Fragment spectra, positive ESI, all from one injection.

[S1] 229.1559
# Short
124.0756 [C7H10NO+],114.0550 [C5H8NO2+],170.0805 [C8H12NO3+],114.0919,59.0720,111.0745,167.0813
# Medium
60.0806 [C3H10N+],58.0648 [C3H8N+]
# Tall
229.1550 [C11H21N2O3+ precursor],142.0864 [C7H12NO2+],70.0650 [C4H8N+]
Tentatively Tmap, CC(C(=O)N1CCCC1C(=O)[O-])[N+](C)(C)C or a related isomer (C11H21N2O3, [M]+). Class: Carboxylic acids and derivatives. RT 713 s.
Possible structures for C11H20N2O3 [M]+ (probability): Tmap, CC(C(=O)N1CCCC1C(=O)[O-])[N+](C)(C)C, p=41%; none of these, p=59%

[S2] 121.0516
# Short
52.0178 [C3H2N+],43.0286
# Medium
67.0288 [C3H3N2+]
# Tall
121.0508 [C5H5N4+ precursor],94.0400 [C4H4N3+]
Likely Purine, c1ncc2nc[nH]c2n1 (C5H4N4, [M+H]+). RT 688 s.
Possible structures for C5H4N4 [M+H]+ (probability): Purine, c1ncc2nc[nH]c2n1, p=86%; none of these, p=14%

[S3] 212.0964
# Short
46.0648 [C2H8N+],59.0489 [C3H7O+],123.0109 [C3H7O3S+],70.0649 [C4H8N+],42.0336 [C2H4N+],57.0571,56.0489
# Medium
72.0807 [C4H10N+],45.0330 [C2H5O+],44.0493 [C2H6N+],88.0754 [C4H10NO+]
# Tall
58.0649 [C3H8N+ dimethyliminium],41.0382 [C3H5+]
Likely C[N+](C)(CCO)CCCS(=O)(=O)[O-] (C7H18NO4S, [M]+). RT 696 s.
Possible structures for C7H17NO4S [M]+ (probability): C[N+](C)(CCO)CCCS(=O)(=O)[O-], p=81%; none of these, p=19%

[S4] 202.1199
# Short
57.0446 [C2H5N2+],68.0495 [C4H6N+],56.0367,43.0277,42.0336,55.0540,114.0919
# Medium
41.0382 [C3H5+],43.0541 [C3H7+],44.0490 [C2H6N+],69.0325 [C4H5O+]
# Tall
71.0603 [C3H7N2+],70.0648 [C4H8N+],46.0648 [C2H8N+]
Tentatively 2-Oxo-5-(3,3-dimethylguanidine-1-yl)pentanoic acid, CN(C)C(N)=NCCCC(=O)C(=O)O (C8H15N3O3, [M+H]+). Class: Carboxylic acids and derivatives. RT 719 s.
Possible structures for C8H15N3O3 [M+H]+ (probability): 2-Oxo-5-(3,3-dimethylguanidine-1-yl)pentanoic acid, CN(C)C(N)=NCCCC(=O)C(=O)O, p=67%; CN(C)NC=NCCCC(=O)C(=O)O, p=5%; none of these, p=28%

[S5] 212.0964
# Short
59.0488 [C3H7O+],70.0651 [C4H8N+],123.0114,57.0570,42.0338
# Medium
45.0332 [C2H5O+],72.0804 [C4H10N+],44.0492 [C2H6N+],88.0755 [C4H10NO+],46.0650 [C2H8N+]
# Tall
58.0648 [C3H8N+ dimethyliminium],41.0382 [C3H5+]
Likely C[N+](C)(CCO)CCCS(=O)(=O)[O-] (C7H18NO4S, [M]+). RT 699 s.
Possible structures for C7H17NO4S [M]+ (probability): C[N+](C)(CCO)CCCS(=O)(=O)[O-], p=81%; none of these, p=19%

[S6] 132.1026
# Short
69.0691 [C5H9+],62.9286,132.1015 [C6H14NO2+ precursor]
# Medium
59.0725,58.0650 [C3H8N+],41.0383 [C3H5+]
# Tall
44.0492 [C2H6N+],86.0963 [C5H12N+],43.0539 [C3H7+]
Tentatively Leucine, CC(C)CC(N)C(=O)O or a related isomer (C6H13NO2, [M+H]+). Class: Carboxylic acids and derivatives. RT 707 s.
Possible structures for C6H13NO2 [M+H]+ (probability): Leucine, CC(C)CC(N)C(=O)O, p=61%; none of these, p=39%

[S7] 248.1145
# Medium
69.0335 [C4H5O+],55.0175 [C3H3O+],112.0401 [C5H6NO2+],86.0599 [C4H8NO+],53.0388 [C4H5+],81.0326 [C5H5O+],126.0542 [C6H8NO2+],140.0703 [C7H10NO2+],72.0440 [C3H6NO+],116.0701 [C5H10NO2+],80.0496 [C5H6N+],109.0279 [C6H5O2+],87.0446 [C4H7O2+],96.0437 [C5H6NO+]
# Tall
74.0596 [C3H8NO+],56.0492 [C3H6N+],43.0175 [C2H3O+],44.0493 [C2H6N+],45.0332 [C2H5O+],97.0283 [C5H5O2+],62.0600 [C2H8NO+],98.0598 [C5H8NO+]
The ion is C10H18NO6+. A better scan would help confirm this. RT 690 s.

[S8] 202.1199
# Short
69.0337 [C4H5O+],56.0364,57.0445 [C2H5N2+],84.0801 [C5H10N+],44.9969 [CHO2+],42.0333,68.0493,55.0293,45.0336,43.0171,55.0548
# Medium
43.0540 [C3H7+],41.0384 [C3H5+],44.0494 [C2H6N+]
# Tall
71.0601 [C3H7N2+],46.0651 [C2H8N+],70.0651 [C4H8N+]
Tentatively 2-Oxo-5-(3,3-dimethylguanidine-1-yl)pentanoic acid, CN(C)C(N)=NCCCC(=O)C(=O)O (C8H15N3O3, [M+H]+). Class: Carboxylic acids and derivatives. RT 717 s.
Possible structures for C8H15N3O3 [M+H]+ (probability): 2-Oxo-5-(3,3-dimethylguanidine-1-yl)pentanoic acid, CN(C)C(N)=NCCCC(=O)C(=O)O, p=66%; CN(C)NC=NCCCC(=O)C(=O)O, p=5%; none of these, p=29%

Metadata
Organism or sample type: Mus musculus
Mass spectrometer: Agilent 6545 series quadrupole
Sample: strain: C57BL/6; material: feces; time: day 14; mouse group: C
Title: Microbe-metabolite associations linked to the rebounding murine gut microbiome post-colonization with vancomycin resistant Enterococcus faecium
